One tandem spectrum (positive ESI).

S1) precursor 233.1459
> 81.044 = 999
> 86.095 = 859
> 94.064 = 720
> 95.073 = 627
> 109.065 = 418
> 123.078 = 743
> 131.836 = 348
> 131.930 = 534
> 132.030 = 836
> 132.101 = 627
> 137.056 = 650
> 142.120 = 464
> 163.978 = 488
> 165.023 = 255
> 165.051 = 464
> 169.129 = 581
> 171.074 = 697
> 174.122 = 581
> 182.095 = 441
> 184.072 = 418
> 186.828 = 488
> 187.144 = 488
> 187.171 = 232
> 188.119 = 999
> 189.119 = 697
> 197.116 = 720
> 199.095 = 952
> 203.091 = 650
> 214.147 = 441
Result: Mass differences fit CH2O2 + H2O to 169.129. Small ions: 174.122 C7H16N3O2+, 86.095 C5H12N+. Elutes at 0.8 min.

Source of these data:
Organism: Homo sapiens
MS platform: maXis
Time: Week 3
Material: skin swab, lower back
Clinical group: healthy
Method: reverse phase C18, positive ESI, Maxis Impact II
Title: Lululemon clothes study
